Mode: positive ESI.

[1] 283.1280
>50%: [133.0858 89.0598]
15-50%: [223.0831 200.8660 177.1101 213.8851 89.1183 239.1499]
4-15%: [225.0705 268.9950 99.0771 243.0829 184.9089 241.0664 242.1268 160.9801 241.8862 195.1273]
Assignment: Ion formula probably C11H20N2NaO5+. The call may need more than this one scan. It comes off at 166 s.

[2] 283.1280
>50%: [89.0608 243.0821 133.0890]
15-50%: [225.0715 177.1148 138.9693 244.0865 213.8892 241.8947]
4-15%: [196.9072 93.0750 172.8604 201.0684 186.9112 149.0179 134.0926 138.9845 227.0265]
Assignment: Ion formula probably C11H20N2NaO5+. The call may need more than this one scan. It comes off at 166 s.

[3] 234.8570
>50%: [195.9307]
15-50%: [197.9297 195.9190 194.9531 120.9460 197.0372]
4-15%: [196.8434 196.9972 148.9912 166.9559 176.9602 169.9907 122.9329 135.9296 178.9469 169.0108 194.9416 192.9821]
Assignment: Reads as inorganic or metal-containing ion. (p = 0.65). It comes off at 168 s.

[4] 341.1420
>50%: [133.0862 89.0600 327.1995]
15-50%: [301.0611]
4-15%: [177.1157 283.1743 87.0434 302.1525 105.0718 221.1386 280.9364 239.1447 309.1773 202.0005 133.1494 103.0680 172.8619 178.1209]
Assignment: Fragments with one fitting formula: 133.0862 C6H13O3+, 89.0600 C4H9O2+. Commonly read as 133.0862 (polyethylene glycol unit), 89.0600 (polyethylene glycol unit), though other structures fit. No confident formula. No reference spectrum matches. It comes off at 174 s.

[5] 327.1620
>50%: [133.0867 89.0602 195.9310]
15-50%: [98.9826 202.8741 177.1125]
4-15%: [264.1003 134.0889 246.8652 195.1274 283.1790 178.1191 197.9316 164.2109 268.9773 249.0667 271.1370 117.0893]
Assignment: Fragments with one fitting formula: 133.0867 C6H13O3+, 89.0602 C4H9O2+. Commonly read as 133.0867 (polyethylene glycol unit), 89.0602 (polyethylene glycol unit), though other structures fit. No confident formula. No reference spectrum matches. It comes off at 174 s.

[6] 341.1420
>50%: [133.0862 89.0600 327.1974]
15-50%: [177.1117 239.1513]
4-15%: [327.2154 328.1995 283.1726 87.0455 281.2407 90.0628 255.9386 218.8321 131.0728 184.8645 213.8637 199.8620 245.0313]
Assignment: Fragments with one fitting formula: 133.0862 C6H13O3+, 89.0600 C4H9O2+. Commonly read as 133.0862 (polyethylene glycol unit), 89.0600 (polyethylene glycol unit), though other structures fit. No confident formula. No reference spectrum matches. It comes off at 174 s.

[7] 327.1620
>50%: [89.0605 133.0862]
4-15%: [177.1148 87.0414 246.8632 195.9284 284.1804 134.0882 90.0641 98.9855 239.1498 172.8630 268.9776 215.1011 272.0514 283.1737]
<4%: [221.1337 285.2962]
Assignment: Fragments with one fitting formula: 133.0862 C6H13O3+, 89.0605 C4H9O2+. Commonly read as 133.0862 (polyethylene glycol unit), 89.0605 (polyethylene glycol unit), though other structures fit. No confident formula. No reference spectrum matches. It comes off at 174 s.

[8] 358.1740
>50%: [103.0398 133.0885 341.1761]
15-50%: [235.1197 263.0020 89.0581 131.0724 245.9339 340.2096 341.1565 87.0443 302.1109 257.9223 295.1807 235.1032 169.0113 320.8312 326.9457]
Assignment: Mass differences fit C4H8 to 302.1109. Fragments with one fitting formula: 103.0398 C4H7O3+, 87.0443 C4H7O2+. No confident formula. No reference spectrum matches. It comes off at 177 s.

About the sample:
Study organism: Lecanicillium psalliotae
Instrument: Xevo TQ MS
This injection: strain: H35
Study: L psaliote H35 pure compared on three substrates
